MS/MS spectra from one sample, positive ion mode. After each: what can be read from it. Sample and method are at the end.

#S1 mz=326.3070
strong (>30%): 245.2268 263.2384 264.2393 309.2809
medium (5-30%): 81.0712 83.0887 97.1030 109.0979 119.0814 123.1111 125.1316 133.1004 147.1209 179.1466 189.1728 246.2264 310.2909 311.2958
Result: Ion formula C20H40NO2+; adduct and structure open. Eluted at 704 s.

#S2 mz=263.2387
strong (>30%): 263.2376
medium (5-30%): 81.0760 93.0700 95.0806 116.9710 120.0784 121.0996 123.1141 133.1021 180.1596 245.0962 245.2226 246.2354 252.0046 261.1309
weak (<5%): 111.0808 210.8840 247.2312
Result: Ion formula probably C18H31O+. This scan alone may not settle the call. Eluted at 704 s.

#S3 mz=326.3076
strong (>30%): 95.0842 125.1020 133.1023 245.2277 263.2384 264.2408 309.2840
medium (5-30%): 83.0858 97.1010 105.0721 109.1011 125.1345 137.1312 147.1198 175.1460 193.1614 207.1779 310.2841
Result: Ion formula C20H40NO2+; adduct and structure open. Eluted at 705 s.

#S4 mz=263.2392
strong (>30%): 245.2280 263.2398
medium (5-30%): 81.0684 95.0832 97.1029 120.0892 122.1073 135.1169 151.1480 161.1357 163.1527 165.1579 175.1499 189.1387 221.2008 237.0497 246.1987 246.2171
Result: Losses from the precursor: H2O to 245.2280. Eluted at 706 s.

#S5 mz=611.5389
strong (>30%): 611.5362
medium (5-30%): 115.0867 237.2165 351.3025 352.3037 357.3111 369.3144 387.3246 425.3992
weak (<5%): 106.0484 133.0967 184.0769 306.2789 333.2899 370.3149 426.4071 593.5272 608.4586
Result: [M+H]+ of C36H70N2O5; a weak lead is NAOrn 15:0/16:0, CCCCCCCCCCCCCCC(=O)OC(CCCCCCCC)CCCCCCC(=O)NC(CCCN)C(=O)O or something close to it. This scan alone may not settle the call. Estimated probability 0.69. Eluted at 709 s.
Candidates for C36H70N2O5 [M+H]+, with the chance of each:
- 7% NAOrn 15:0/16:0, CCCCCCCCCCCCCCC(=O)OC(CCCCCCCC)CCCCCCC(=O)NC(CCCN)C(=O)O
- 4% 5-amino-2-(9-decanoyloxyhenicosanoylamino)pentanoic acid, CCCCCCCCCCCCC(CCCCCCCC(=O)NC(CCCN)C(=O)O)OC(=O)CCCCCCCCC
- 89% none of these
Peak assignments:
- 611.5362 = C36H71N2O5+ precursor
- 593.5272 = C36H69N2O4+
- 425.3992 = C27H53O3+
- 357.3111 = C20H41N2O3+
- 351.3025 = C21H39N2O2+
- 333.2899 = C21H37N2O+
- 306.2789 = C20H36NO+
- 133.0967 = C5H13N2O2+
- 115.0867 = C5H11N2O+

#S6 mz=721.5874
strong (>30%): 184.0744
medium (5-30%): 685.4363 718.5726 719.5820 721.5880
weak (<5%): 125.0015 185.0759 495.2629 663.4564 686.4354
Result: Likely formula C39H81N2O7P ([M+H]+, ion C39H82N2O7P+). This scan alone may not settle the call. Estimated probability 0.79. Eluted at 711 s.
Peak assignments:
- 721.5880 = C39H82N2O7P+ precursor
- 184.0744 = C5H15NO4P+

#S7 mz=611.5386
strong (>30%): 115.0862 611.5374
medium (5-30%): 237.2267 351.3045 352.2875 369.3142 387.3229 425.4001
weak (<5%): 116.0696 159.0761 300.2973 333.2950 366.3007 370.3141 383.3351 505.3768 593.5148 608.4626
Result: Likely NAOrn 15:0/16:0, CCCCCCCCCCCCCCC(=O)OC(CCCCCCCC)CCCCCCC(=O)NC(CCCN)C(=O)O or a close isomer (C36H70N2O5, [M+H]+). This scan alone may not settle the call. Estimated probability 0.74. Eluted at 711 s.
Candidates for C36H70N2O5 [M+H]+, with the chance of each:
- 19% NAOrn 15:0/16:0, CCCCCCCCCCCCCCC(=O)OC(CCCCCCCC)CCCCCCC(=O)NC(CCCN)C(=O)O
- 5% 5-amino-2-(7-henicosanoyloxydecanoylamino)pentanoic acid, CCCCCCCCCCCCCCCCCCCCC(=O)OC(CCC)CCCCCC(=O)NC(CCCN)C(=O)O
- 5% 5-amino-2-(7-nonadecanoyloxydodecanoylamino)pentanoic acid, CCCCCCCCCCCCCCCCCCC(=O)OC(CCCCC)CCCCCC(=O)NC(CCCN)C(=O)O
- 4% 5-amino-2-(7-icosanoyloxyundecanoylamino)pentanoic acid, CCCCCCCCCCCCCCCCCCCC(=O)OC(CCCC)CCCCCC(=O)NC(CCCN)C(=O)O
- 67% none of these
Peak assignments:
- 611.5374 = C36H71N2O5+ precursor
- 425.4001 = C27H53O3+
- 387.3229 = C21H43N2O4+
- 366.3007 = C22H40NO3+
- 159.0761 = C6H11N2O3+
- 116.0696 = C5H10NO2+
- 115.0862 = C5H11N2O+

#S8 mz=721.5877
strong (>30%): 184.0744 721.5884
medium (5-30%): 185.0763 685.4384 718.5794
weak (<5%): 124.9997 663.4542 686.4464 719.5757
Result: Likely formula C39H81N2O7P ([M+H]+, ion C39H82N2O7P+). This scan alone may not settle the call. Estimated probability 0.79. Eluted at 712 s.
Peak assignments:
- 721.5884 = C39H82N2O7P+ precursor
- 184.0744 = C5H15NO4P+

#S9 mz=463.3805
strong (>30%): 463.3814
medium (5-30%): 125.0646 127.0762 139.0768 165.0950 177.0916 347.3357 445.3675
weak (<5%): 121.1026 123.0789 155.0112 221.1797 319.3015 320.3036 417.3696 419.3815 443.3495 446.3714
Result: Ion formula probably C29H51O4+. Eluted at 714 s.

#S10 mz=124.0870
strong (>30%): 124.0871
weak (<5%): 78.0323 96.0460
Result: Ion formula probably C6H10N3+. This scan alone may not settle the call. Eluted at 716 s.

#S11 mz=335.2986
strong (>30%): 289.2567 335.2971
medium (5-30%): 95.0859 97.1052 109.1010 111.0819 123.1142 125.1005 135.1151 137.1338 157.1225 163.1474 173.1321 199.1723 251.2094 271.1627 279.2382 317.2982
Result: Losses from the precursor: C2H6O to 289.2567. Small ions: 109.1010 C8H13+, 95.0859 C7H11+. Eluted at 716 s.

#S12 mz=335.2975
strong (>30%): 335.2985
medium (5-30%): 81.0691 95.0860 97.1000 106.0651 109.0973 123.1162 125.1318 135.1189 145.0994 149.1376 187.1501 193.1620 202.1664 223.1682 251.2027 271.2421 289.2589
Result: Small ions: 125.1318 C9H17+, 123.1162 C9H15+, 106.0651 C7H8N+, 95.0860 C7H11+, 81.0691 C6H9+. Eluted at 717 s.

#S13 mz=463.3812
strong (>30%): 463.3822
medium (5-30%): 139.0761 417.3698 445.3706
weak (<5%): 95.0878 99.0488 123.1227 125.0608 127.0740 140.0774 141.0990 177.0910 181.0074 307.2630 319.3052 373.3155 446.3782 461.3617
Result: Losses from the precursor: H2O to 445.3706. Small ions: 139.0761 C8H11O2+. Eluted at 717 s.

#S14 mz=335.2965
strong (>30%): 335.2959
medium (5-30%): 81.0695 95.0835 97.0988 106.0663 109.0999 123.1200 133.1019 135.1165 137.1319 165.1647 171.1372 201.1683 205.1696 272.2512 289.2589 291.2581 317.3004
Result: Ion formula probably C22H39O2+. Eluted at 719 s.

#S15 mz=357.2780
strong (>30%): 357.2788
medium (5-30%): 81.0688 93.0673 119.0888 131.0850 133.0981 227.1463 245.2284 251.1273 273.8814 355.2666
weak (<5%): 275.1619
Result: Ion formula C22H38NaO2+; adduct and structure open. Another ion of the same compound would help confirm this. Eluted at 720 s.

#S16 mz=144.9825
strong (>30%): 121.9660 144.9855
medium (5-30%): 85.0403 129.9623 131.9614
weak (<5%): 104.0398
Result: Ion formula probably C2H7ClO3P+. This scan alone may not settle the call. Much of the strong signal is not assigned to this ion. Eluted at 721 s.

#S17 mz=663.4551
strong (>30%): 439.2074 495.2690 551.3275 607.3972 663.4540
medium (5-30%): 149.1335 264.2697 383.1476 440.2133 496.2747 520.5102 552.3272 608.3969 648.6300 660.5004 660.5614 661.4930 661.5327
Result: Ion formula C42H64O4P+; adduct and structure open. Eluted at 726 s.

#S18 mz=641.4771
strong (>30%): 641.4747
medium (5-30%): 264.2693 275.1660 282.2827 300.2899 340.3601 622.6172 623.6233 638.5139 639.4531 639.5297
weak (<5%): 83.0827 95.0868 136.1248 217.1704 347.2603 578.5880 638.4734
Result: Ion formula probably C40H65O6+. This scan alone may not settle the call. Eluted at 726 s.

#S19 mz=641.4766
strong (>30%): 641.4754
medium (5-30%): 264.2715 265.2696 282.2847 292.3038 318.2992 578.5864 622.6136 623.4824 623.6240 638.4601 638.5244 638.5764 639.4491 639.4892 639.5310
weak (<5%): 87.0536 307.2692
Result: Ion formula probably C40H65O6+. This scan alone may not settle the call. Eluted at 727 s.

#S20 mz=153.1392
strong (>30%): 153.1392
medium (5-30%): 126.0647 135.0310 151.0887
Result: Ion formula probably C9H17N2+. Eluted at 727 s.

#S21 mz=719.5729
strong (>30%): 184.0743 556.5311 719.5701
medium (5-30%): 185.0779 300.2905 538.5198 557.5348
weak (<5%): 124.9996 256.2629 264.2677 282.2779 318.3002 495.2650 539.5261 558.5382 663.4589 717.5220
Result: Likely the lipid SM 34:1;O3 (C39H79N2O7P, [M+H]+). Estimated probability 0.70. Eluted at 728 s.
Peak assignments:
- 719.5701 = C39H80N2O7P+ precursor
- 556.5311 = C34H70NO4+
- 538.5198 = C34H68NO3+
- 300.2905 = C18H38NO2+
- 282.2779 = C18H36NO+
- 184.0743 = C5H15NO4P+

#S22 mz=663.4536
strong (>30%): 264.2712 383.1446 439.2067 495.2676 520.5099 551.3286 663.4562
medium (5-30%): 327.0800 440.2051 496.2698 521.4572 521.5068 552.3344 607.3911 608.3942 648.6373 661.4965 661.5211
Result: Likely Tris(2,4-di-tert-butylphenyl)phosphate, CC(C)(C)c1ccc(OP(=O)(Oc2ccc(C(C)(C)C)cc2C(C)(C)C)Oc2ccc(C(C)(C)C)cc2C(C)(C)C)c(C(C)(C)C)c1 (C42H63O4P, [M+H]+). Eluted at 728 s.

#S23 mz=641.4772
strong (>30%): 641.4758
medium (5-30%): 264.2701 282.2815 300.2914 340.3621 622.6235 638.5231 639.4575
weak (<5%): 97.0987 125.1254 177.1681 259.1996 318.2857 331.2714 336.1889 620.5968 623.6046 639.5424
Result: Ion formula probably C40H65O6+. This scan alone may not settle the call. Eluted at 728 s.

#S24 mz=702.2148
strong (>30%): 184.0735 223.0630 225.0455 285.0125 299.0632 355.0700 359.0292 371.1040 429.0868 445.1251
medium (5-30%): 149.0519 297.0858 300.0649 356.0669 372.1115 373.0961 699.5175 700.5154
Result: Likely siloxane background ion. This scan alone may not settle the call. Estimated probability 0.93. Eluted at 728 s.

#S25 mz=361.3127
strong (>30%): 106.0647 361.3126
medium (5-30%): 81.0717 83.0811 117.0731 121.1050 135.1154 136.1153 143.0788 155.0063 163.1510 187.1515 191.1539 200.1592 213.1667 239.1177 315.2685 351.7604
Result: Ion formula probably C24H41O2+. This scan alone may not settle the call. Eluted at 728 s.

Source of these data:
Source: Mus musculus
MS platform: maXis
Time: 11 months
Genotype: Iga knockout
Antibiotics: none
Treatment: high-fat diet
Method: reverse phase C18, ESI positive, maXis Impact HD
Extract: ethanol-water (9:1)
Strain: C57Bl/6
Material: feces
Health: obese no IgA
Study: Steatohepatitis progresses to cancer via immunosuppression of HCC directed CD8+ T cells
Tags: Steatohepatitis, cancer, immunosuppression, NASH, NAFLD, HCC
